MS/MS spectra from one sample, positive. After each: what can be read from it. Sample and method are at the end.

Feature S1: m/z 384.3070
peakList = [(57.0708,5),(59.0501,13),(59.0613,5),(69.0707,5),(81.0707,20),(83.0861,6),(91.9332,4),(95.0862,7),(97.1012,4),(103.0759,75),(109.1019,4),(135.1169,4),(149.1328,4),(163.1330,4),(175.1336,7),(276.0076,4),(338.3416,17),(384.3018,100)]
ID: Low-mass fragments fit 163.1330 C8H19O3+, 149.1328 C11H17+, 135.1169 C10H15+, 109.1019 C8H13+, 97.1012 C7H13+, 95.0862 C7H11+, 83.0861 C6H11+, 81.0707 C6H9+, 69.0707 C5H9+, 59.0613 C2H7N2+, 59.0501 C3H7O+, 57.0708 C4H9+. Formula: undetermined. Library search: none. Observed at 407 s.

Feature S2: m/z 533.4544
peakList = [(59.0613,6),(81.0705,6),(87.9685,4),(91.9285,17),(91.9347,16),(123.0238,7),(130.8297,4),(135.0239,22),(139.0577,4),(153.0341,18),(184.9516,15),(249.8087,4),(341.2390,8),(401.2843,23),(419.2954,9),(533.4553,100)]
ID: The ion is C32H62NaO4+. This ion alone may not settle the call. Observed at 408 s.

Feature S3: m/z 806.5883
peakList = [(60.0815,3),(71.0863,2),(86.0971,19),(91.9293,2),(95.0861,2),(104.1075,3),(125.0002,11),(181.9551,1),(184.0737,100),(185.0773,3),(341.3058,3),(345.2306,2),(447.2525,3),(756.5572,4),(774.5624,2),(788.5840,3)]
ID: Tentatively the lipid PC 35:1;O2 (C43H84NO10P, [M+H]+). Observed at 409 s.
Annotated peaks: m/z 184.0737 C5H15NO4P+; m/z 125.0002 C2H6O4P+; m/z 86.0971 C5H12N+

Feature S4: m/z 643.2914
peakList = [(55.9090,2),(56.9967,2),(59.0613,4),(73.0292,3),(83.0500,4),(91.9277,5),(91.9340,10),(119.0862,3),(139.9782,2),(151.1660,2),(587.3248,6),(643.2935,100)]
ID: Ion formula probably C33H50NaO7P2+. This ion alone may not settle the call. Observed at 409 s.

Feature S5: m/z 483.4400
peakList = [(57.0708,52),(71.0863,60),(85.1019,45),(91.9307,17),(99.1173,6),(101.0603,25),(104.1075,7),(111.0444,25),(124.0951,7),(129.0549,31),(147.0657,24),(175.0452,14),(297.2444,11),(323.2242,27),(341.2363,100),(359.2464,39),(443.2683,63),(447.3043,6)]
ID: Likely formula C30H58O4 ([M+H]+, ion C30H59O4+). Likely class: Fatty Acyls. Observed at 410 s.
Annotated peaks: m/z 297.2444 C18H33O3+; m/z 147.0657 C6H11O4+; m/z 129.0549 C6H9O3+; m/z 111.0444 C6H7O2+; m/z 101.0603 C5H9O2+; m/z 99.1173 C7H15+; m/z 85.1019 C6H13+; m/z 71.0863 C5H11+; m/z 57.0708 C4H9+
Candidates for C30H58O4 [M+H]+, with the chance of each: bis(10-methylundecyl) hexanedioate, CC(C)CCCCCCCCCOC(=O)CCCCC(=O)OCCCCCCCCCC(C)C (0.17); didodecyl hexanedioate, CCCCCCCCCCCCOC(=O)CCCCC(=O)OCCCCCCCCCCCC (0.15); bis(2-ethyldecyl) hexanedioate, CCCCCCCCC(CC)COC(=O)CCCCC(=O)OCC(CC)CCCCCCCC (0.05); bis(2-butyloctyl) hexanedioate, CCCCCCC(CCCC)COC(=O)CCCCC(=O)OCC(CCCC)CCCCCC (0.04); other (0.59)

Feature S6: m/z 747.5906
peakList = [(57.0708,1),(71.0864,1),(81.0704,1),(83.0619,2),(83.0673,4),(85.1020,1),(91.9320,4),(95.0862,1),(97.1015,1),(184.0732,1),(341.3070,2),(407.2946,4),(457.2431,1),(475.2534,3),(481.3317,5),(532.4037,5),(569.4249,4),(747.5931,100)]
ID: Ion formula probably C42H84O8P+. This scan alone may not settle the call. Observed at 410 s.

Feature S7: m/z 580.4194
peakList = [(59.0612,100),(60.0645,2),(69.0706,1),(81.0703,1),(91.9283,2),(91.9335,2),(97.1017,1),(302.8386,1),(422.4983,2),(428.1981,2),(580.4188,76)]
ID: The ion is C31H59NNaO7+. This ion alone may not settle the call. Some main peaks are unassigned, so the spectrum may be mixed. Observed at 411 s.

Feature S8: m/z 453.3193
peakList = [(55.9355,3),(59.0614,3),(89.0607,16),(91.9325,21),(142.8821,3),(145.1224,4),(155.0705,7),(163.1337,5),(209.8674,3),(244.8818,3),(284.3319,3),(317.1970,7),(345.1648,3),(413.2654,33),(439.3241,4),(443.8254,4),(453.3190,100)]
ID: Ion formula probably C24H46NaO6+. This scan alone may not settle the call. Observed at 411 s.

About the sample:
Sample origin: Homo sapiens
Acquired on: Q-Exactive
Preparation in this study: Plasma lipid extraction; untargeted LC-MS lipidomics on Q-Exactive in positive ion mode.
Material: plasma
Clinical group: early-stage lung cancer
Method: positive mode LC-MS, Q-Exactive
Project: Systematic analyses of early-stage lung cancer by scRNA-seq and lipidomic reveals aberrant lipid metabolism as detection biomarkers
